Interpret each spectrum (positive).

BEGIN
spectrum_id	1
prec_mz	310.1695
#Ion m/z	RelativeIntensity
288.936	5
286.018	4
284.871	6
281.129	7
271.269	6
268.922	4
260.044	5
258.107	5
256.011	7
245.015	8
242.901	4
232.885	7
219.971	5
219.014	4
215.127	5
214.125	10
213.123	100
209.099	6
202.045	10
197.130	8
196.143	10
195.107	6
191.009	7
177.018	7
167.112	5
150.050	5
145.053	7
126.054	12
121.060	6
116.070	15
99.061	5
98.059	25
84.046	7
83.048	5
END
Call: Small ions: 116.070 C5H10NO2+, 84.046 C4H6NO+. No confident formula. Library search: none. Observed at 0.7 min.

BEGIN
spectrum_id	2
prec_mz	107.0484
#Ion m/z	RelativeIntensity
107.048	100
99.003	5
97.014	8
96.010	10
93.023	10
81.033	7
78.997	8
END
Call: Ion formula C7H7O+; adduct and structure open. A better scan would help confirm this. Observed at 1.4 min.

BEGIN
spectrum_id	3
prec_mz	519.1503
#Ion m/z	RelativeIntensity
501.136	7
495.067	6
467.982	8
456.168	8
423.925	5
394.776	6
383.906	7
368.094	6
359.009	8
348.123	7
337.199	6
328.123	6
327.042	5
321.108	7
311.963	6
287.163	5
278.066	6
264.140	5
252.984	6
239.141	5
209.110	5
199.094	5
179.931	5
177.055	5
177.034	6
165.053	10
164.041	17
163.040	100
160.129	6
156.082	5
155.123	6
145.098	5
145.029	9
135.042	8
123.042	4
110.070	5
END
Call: Tentative composition C25H27O12+. Confidence 0.80. Observed at 3.1 min.

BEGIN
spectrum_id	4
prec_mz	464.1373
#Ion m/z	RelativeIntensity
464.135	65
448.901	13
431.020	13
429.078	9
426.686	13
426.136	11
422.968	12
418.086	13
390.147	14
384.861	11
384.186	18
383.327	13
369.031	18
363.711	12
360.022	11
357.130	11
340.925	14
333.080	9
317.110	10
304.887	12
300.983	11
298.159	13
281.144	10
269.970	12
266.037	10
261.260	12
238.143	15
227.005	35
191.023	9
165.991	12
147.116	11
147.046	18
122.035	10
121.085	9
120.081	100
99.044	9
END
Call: Small ions: 120.081 C8H10N+. No confident formula. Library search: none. Observed at 3.2 min.

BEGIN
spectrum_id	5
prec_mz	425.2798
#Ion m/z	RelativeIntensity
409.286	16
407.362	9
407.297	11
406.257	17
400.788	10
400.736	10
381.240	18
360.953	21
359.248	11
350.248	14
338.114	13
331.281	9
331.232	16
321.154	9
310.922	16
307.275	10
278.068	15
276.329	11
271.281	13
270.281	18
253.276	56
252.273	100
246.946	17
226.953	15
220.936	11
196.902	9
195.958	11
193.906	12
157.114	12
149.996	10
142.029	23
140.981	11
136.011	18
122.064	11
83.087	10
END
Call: Mass differences fit C2H5NO2 to 350.248. Tentative composition C26H37N2O3+. Observed at 5.8 min.

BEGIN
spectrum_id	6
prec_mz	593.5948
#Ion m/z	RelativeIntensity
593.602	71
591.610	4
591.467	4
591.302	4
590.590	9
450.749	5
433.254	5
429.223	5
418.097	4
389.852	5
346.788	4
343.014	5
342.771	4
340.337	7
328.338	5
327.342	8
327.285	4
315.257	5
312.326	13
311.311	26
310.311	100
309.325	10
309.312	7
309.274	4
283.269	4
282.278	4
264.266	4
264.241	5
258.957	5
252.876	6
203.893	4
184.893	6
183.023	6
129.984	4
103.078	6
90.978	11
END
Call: Tentative composition C38H77N2O2+. Confidence 0.58. Observed at 8.6 min.
Candidates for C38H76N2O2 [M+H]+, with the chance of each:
  CCCCCCCCCCCCCCCCCC(=O)NCCNC(=O)CCCCCCCCCCCCCCCCC, p=0.39
  CC(C)CCCCCCCCCCCCCCC(=O)NCCNC(=O)CCCCCCCCCCCCCCC(C)C, p=0.03
  other, p=0.58

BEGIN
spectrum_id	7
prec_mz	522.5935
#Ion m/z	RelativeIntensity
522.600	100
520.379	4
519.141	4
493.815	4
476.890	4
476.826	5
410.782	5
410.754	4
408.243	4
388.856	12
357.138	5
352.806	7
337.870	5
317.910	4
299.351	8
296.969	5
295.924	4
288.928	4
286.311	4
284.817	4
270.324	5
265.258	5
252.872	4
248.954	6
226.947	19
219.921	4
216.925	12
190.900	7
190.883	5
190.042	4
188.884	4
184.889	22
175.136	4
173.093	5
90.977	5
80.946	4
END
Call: Tentative composition C36H76N+. A better scan would help confirm this. Observed at 9.2 min.

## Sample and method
Species: Homo sapiens
Instrument: impact
Preparation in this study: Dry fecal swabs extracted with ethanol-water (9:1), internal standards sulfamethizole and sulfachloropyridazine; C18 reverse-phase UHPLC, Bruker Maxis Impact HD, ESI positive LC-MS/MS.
Extract: ethanol-water (9:1)
Material: feces
Method: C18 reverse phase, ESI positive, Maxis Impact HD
Clinical group: healthy
Time: day 12
Study: Malawi Legume Study
Repository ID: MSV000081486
